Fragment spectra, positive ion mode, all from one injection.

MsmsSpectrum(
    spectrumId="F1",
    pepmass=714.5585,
    data={82.064: 21, 107.086: 35, 119.086: 20, 121.104: 40, 135.118: 24, 233.227: 24, 245.226: (72, "C18H29+"), 250.253: (110, "C17H32N+"), 262.254: (999, "C18H32N+"), 263.255: 160, 272.257: (66, "C16H34NO2+"), 280.264: (120, "C18H34NO+"), 504.475: (51, "C33H62NO2+"), 516.477: (244, "C34H62NO2+"), 517.482: 74, 518.496: 39, 534.488: (358, "C34H64NO3+"), 535.493: 62, 696.538: (202, "C40H74NO8+ (loss of H2O)"), 697.546: 84}
)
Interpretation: A weak lead: HexCer 34:2;O3, C40H75NO9, [M+H]+. Retention time: 322 s.

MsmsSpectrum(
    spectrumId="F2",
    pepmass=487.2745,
    data={93.070: 30, 107.087: 23, 137.099: 25, 145.102: (67, "C11H13+"), 159.117: 25, 187.144: 20, 193.014: (146, "C9H5O5+"), 195.029: (999, "C9H7O5+"), 196.033: 116, 201.162: 27, 220.182: 22, 251.090: (86, "C13H15O5+"), 275.091: 25, 347.151: 21}
)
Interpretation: Tentative composition C28H39O7+. Retention time: 263 s.
Chance of each structure for C28H38O7 [M+H]+: Macrocarpal N, CC(=O)CCC1C(C2C(=O)CCC2(C)C(CC(C)C)c2c(O)c(C=O)c(O)c(C=O)c2O)C1(C)C 0.22 | CC(=O)CCC1C(C2CC(C)(C(CC(C)C)c3c(O)c(C=O)c(O)c(C=O)c3O)CC2=O)C1(C)C 0.03 | not listed 0.75

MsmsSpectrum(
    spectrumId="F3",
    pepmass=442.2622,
    data={79.055: (67, "C6H7+"), 81.070: (380, "C6H9+"), 82.072: 58, 91.054: (118, "C7H7+"), 93.063: 89, 95.089: 99, 105.070: (145, "C8H9+"), 107.086: (195, "C8H11+"), 108.088: 66, 109.102: (175, "C8H13+"), 111.079: (50, "C7H11O+"), 119.085: (280, "C9H11+"), 121.100: (133, "C9H13+"), 123.117: (208, "C9H15+"), 133.101: (281, "C10H13+"), 135.118: (92, "C10H15+"), 147.119: (259, "C11H15+"), 161.133: (197, "C12H17+"), 163.038: (999, "C9H7O3+"), 203.176: 581, 262.215: (120, "C17H28NO+"), 280.227: (221, "C17H30NO2+")}
)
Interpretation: Tentative composition C26H36NO5+. Retention time: 195 s.
Chance of each structure for C26H35NO5 [M+H]+: CC(C)=C1CCC(C)C(C)(COc2ccc3ccc(=O)oc3c2)C1CCC(=O)NCCO 0.10 | not listed 0.90

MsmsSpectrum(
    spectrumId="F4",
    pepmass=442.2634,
    data={91.056: 33, 95.085: 20, 107.051: 37, 107.087: 25, 109.101: (61, "C8H13+"), 119.051: (47, "C8H7O+"), 119.087: (44, "C9H11+"), 121.102: 32, 133.101: (128, "C10H13+"), 147.116: (46, "C11H15+"), 161.133: 31, 163.039: (999, "C9H7O3+"), 164.044: 57, 203.179: (182, "C15H23+"), 204.184: 39}
)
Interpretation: [M+NH4]+ of C26H32O5; a weak lead is C=C1CCC2C(C)(C)C(OC(C)=O)CCC2(C)C1COc1ccc2ccc(=O)oc2c1 or something close to it. Retention time: 256 s.
Chance of each structure for C26H32O5 [M+NH4]+: C=C1CCC2C(C)(C)C(OC(C)=O)CCC2(C)C1COc1ccc2ccc(=O)oc2c1 0.42 | C=C1CCC(OC(C)=O)C(C)(C)C1CCC(C)=CCOc1ccc2ccc(=O)oc2c1 0.07 | not listed 0.51

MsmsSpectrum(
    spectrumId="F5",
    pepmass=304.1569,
    data={131.075: 113, 158.066: 98, 160.074: (80, "C10H10NO+"), 174.094: 165, 201.080: 105, 202.012: 54, 202.051: (303, "C11H8NO3+"), 202.085: (471, "C12H12NO2+"), 203.048: 50, 213.080: 90, 217.074: 332, 218.078: 139, 230.083: (112, "C13H12NO3+ (loss of C4H10O)"), 232.097: (999, "C13H14NO3+ (loss of C4H8O)"), 234.073: 49, 246.113: (79, "C14H16NO3+ (loss of C3H6O)"), 254.117: (77, "C16H16NO2+ (loss of CH6O2)"), 256.100: (375, "C15H14NO3+ (loss of C2H8O)"), 257.093: 63, 283.183: 56, 286.147: 544, 304.156: (690, "C17H22NO4+ (precursor)")}
)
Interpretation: Ion C17H22NO4+, likely [M+H]+ of C17H21NO4; structure open. Retention time: 112 s.
Chance of each structure for C17H21NO4 [M+H]+: orixalone A, COc1c(CC(=O)C(C)C)c(=O)n(C)c2c(OC)cccc12 0.16 | COc1c(CC2OC2(C)C)c(=O)n(C)c2c(OC)cccc12 (in silico) 0.06 | COc1nc2c(OC)cccc2c(OC)c1CC1OC1(C)C 0.05 | not listed 0.73

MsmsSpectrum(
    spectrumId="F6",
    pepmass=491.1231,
    data={81.033: (51, "C5H5O+"), 107.088: 29, 109.031: 28, 127.040: (44, "C6H7O3+"), 145.056: 36, 209.136: 22, 213.057: 22, 223.109: 28, 225.112: 21, 280.142: 23, 287.055: (999, "C15H11O6+"), 288.057: 110, 299.060: 24, 325.119: 30, 457.254: 111}
)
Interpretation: Ion C23H23O12+, likely [M+H]+ of C23H22O12; structure open. Retention time: 146 s.

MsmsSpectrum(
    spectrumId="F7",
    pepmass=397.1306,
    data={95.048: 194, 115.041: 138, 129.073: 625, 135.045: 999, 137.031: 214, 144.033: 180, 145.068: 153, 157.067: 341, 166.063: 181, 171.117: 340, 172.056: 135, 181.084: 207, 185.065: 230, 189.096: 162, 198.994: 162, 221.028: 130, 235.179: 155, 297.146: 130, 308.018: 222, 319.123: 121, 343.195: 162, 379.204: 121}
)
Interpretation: Tentative composition C22H21O7+. A better scan would help confirm this. Some main peaks are unassigned, so the spectrum may be mixed. Retention time: 155 s.

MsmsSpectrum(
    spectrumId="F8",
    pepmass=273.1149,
    data={88.924: 78, 91.052: (229, "C7H7+"), 107.048: (47, "C7H7O+"), 119.047: 58, 120.051: 100, 136.961: 57, 137.019: 178, 142.009: 86, 144.078: 93, 146.022: 161, 149.012: 86, 156.996: 62, 158.012: 188, 163.041: (999, "C9H7O3+"), 167.022: 91, 182.058: 75, 201.024: 97, 212.999: 69, 213.051: 99, 217.013: 84, 233.979: 78, 255.019: 203}
)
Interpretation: Tentative composition C16H17O4+. A better scan would help confirm this. Retention time: 185 s.

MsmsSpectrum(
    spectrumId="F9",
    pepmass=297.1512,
    data={91.056: (158, "C7H7+"), 93.070: 37, 105.046: 49, 107.049: (498, "C7H7O+"), 108.052: 35, 119.050: (162, "C8H7O+"), 120.055: 21, 135.047: 36, 163.040: (999, "C9H7O3+")}
)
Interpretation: Tentative composition C19H21O3+. Possibly formed in the source. Retention time: 200 s.

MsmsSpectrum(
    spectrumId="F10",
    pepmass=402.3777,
    data={71.088: 18, 94.995: 14, 103.012: 15, 103.058: 16, 105.072: 53, 106.080: 21, 117.057: 13, 119.063: 14, 119.090: 14, 130.068: 12, 132.081: (83, "C9H10N+"), 133.089: 101, 135.082: 13, 150.091: (397, "C9H12NO+"), 151.096: 30, 210.128: 19, 210.881: 14, 226.880: 14, 290.888: 16, 318.226: 13, 340.838: 13, 402.375: (999, "C27H48NO+ (precursor)")}
)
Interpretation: Tentative composition C27H48NO+. A better scan would help confirm this. Retention time: 347 s.
Chance of each structure for C27H47NO [M+H]+: N-octadecyl-3-phenylpropanamide, CCCCCCCCCCCCCCCCCCNC(=O)CCc1ccccc1 0.11 | CCCCCCCCCCCCCCCCCCNC(=O)c1ccc(CC)cc1 (in silico) 0.07 | not listed 0.82

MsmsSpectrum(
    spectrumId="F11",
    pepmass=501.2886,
    data={107.085: (40, "C8H11+"), 145.104: 82, 148.118: 43, 161.134: 37, 164.121: 40, 165.052: 38, 175.147: (129, "C13H19+"), 194.018: 41, 195.029: (999, "C9H7O5+"), 196.031: 170, 201.162: (83, "C15H21+"), 206.011: 50, 211.024: (59, "C9H7O6+"), 212.030: 39, 221.045: 36, 223.813: 40, 235.026: 36, 251.092: (80, "C13H15O5+"), 263.080: 39, 364.270: 36, 423.397: 36, 451.247: (76, "C28H35O5+ (loss of CH6O2)")}
)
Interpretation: Tentative composition C29H41O7+. Retention time: 265 s.

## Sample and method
MS platform: Maxis II HD Bruker q-TOF
Run type: standard
Dataset: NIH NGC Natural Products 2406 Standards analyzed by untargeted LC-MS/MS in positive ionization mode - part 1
